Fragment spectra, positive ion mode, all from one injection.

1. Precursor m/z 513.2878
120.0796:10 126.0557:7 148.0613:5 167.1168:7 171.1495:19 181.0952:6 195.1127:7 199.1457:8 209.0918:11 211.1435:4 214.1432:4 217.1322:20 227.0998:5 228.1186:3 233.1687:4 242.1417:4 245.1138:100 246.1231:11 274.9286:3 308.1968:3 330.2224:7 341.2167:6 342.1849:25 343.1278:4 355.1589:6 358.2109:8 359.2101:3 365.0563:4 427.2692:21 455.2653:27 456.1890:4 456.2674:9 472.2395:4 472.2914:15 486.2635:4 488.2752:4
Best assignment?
By mass alone: 171.1495 C9H19N2O+, 126.0557 C6H8NO2+. It comes off at 3.6 min.

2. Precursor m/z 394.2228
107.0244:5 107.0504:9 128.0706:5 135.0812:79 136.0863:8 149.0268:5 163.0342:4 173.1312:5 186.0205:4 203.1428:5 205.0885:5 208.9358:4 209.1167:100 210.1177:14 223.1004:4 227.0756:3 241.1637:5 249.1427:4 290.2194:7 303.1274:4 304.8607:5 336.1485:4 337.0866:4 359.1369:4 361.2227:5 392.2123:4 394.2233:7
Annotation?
Likely Bisphenol A bis(2,3-dihydroxypropyl) ether, CC(C)(c1ccc(OCC(O)CO)cc1)c1ccc(OCC(O)CO)cc1 (C21H28O6, [M+NH4]+). It comes off at 4.0 min.
Ranked candidates for C21H28O6 [M+NH4]+: 0.86 Bisphenol A bis(2,3-dihydroxypropyl) ether, CC(C)(c1ccc(OCC(O)CO)cc1)c1ccc(OCC(O)CO)cc1; 0.14 something else

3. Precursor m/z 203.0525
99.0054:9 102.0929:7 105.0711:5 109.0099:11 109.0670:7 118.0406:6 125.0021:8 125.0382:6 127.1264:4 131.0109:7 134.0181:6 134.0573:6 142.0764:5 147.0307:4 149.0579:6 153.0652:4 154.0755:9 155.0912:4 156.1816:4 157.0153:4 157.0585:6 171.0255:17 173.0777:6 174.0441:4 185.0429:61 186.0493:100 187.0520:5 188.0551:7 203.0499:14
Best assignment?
Ion formula probably C12H11OS+. The call may need more than this one scan. It comes off at 4.1 min.
Ranked candidates for C12H10OS [M+H]+: 0.44 Diphenylsulfoxide, [O-][S+](c1ccccc1)c1ccccc1; 0.56 something else

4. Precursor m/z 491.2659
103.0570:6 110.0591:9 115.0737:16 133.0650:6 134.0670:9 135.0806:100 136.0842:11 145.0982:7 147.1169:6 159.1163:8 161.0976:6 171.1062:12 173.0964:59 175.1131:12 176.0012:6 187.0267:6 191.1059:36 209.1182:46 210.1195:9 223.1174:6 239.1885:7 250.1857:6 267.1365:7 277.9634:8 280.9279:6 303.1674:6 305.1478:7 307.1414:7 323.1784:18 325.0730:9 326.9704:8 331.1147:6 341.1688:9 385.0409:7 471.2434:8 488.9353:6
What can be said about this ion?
By mass alone: 159.1163 C12H15+, 147.1169 C11H15+, 135.0806 C9H11O+. It comes off at 4.7 min.

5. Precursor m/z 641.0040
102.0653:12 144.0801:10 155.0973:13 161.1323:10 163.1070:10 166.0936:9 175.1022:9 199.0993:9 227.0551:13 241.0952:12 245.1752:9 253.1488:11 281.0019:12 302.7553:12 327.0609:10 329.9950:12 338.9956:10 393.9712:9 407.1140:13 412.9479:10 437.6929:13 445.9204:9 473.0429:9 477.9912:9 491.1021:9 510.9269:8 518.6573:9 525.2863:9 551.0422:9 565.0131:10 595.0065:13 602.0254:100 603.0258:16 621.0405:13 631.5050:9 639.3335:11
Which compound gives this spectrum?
By mass alone: 163.1070 C6H15N2O3+, 161.1323 C12H17+, 144.0801 C10H10N+, 102.0653 C3H8N3O+. It comes off at 4.9 min.

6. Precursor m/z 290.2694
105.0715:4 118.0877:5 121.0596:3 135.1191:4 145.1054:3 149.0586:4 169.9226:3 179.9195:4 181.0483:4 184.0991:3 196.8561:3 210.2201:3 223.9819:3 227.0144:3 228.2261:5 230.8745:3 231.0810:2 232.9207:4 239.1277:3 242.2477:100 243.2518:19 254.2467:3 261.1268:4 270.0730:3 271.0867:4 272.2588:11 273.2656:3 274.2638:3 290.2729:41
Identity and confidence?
Ion formula probably C16H36NO3+. The call may need more than this one scan. It comes off at 5.0 min.
Ranked candidates for C16H35NO3 [M+H]+: 0.41 N,N-bis(2-hydroxyethyl)dodecan-1-amine oxide, CCCCCCCCCCCC[N+]([O-])(CCO)CCO; 0.59 something else

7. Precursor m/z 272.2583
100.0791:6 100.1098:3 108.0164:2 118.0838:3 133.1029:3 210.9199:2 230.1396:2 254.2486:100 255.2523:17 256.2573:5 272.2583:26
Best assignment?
Ranked ion formulas (unconfirmed): C16H34NO2+ (31% of fragment height). The first would be C16H33NO2 as [M+H]+. Neutral losses: H2O to 254.2486. It comes off at 5.0 min.

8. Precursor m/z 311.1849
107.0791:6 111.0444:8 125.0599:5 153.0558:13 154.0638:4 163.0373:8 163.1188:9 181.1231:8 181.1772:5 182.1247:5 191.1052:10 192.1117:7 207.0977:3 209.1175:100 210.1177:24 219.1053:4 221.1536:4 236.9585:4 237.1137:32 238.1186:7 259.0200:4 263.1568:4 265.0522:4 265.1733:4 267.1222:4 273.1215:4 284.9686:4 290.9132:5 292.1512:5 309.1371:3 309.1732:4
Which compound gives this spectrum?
Ion formula probably C17H27O5+. The call may need more than this one scan. It comes off at 5.1 min.

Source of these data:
Mass spectrometer: maXis
Run type: blank
Method: maXis Q-TOF, C18, positive ESI
Study: 3DAtta texana fungus garden
